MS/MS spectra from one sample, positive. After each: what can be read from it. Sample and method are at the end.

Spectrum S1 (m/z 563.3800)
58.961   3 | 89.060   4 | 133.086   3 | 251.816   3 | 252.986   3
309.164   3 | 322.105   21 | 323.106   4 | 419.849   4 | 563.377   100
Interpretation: Best ion formula, uncertain: C27H56NaO10+. This ion alone may not settle the call. Observed at 256 s.

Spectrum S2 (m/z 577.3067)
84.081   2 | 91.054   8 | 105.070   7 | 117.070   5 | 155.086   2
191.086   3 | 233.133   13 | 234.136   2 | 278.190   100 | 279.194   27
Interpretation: Fragments with one fitting formula: 117.070 C9H9+, 105.070 C8H9+, 91.054 C7H7+. Formula: undetermined. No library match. Observed at 257 s.

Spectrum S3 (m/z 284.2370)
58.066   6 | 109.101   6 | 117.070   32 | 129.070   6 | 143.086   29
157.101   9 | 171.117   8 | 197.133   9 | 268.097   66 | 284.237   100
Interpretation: Composition C20H30N+; not identified further. Confidence 1.00. Observed at 257 s.
Fragment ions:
58.066 C3H8N+
109.101 C8H13+
117.070 C9H9+
129.070 C10H9+
143.086 C11H11+
157.101 C12H13+
171.117 C13H15+
197.133 C15H17+ (loss of C5H13N)
284.237 precursor

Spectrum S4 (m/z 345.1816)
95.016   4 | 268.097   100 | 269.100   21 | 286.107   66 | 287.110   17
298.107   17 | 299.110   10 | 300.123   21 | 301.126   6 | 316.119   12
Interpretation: Best ion formula, uncertain: C19H25N2O4+. Confidence 0.86. Observed at 258 s.
Ranked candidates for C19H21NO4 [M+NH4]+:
CC(C)OC(=O)c1cc2cc3c4c(c2oc1=O)CCCN4CCC3, p=0.43
something else, p=0.57
Fragment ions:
268.097 C16H14NO3+ (loss of C3H11NO)
286.107 C16H16NO4+ (loss of C3H9N)
300.123 C17H18NO4+ (loss of C2H7N)

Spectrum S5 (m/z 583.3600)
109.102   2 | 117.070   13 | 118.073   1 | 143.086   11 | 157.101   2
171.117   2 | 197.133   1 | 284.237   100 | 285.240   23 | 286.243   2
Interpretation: Fragments with one fitting formula: 143.086 C11H11+, 117.070 C9H9+. Formula: undetermined. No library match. Observed at 258 s.

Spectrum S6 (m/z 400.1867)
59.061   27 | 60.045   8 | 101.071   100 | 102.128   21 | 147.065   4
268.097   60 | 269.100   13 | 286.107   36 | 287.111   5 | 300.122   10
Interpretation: Tentative formulas, best first: C21H26N3O5+, score 0.73. The first would be C21H25N3O5 as [M+H]+. Assuming C21H26N3O5+: fragments: 300.122 C17H18NO4+, 286.107 C16H16NO4+, 268.097 C16H14NO3+, 147.065 C6H11O4+, 102.128 C6H16N+, 101.071 C4H9N2O+, 60.045 C2H6NO+, 59.061 C2H7N2+. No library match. Observed at 258 s.

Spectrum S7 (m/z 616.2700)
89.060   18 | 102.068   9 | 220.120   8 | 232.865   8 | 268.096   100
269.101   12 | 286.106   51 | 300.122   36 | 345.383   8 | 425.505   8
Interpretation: Best ion formula, uncertain: C34H38N3O8+. This ion alone may not settle the call. Confidence 0.72. Observed at 258 s.
Fragment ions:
268.096 C16H14NO3+
286.106 C16H16NO4+
300.122 C17H18NO4+

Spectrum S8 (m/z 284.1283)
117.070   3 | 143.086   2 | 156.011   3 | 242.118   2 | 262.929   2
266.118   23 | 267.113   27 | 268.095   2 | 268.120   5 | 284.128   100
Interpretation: Losses from the precursor: H2O to 266.118. Fragments with one fitting formula: 143.086 C11H11+, 117.070 C9H9+. Formula: undetermined. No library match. Observed at 264 s.

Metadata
Acquired on: Q Exactive
Preparation in this study: Thermo Vanquish UHPLC coupled to Q Exactive, data-dependent acquisition, positive ionisation mode.
Material: standard mix
Method: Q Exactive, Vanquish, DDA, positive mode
Run type: standard
Study: cyclic peptide 94NPD2 - positive mode
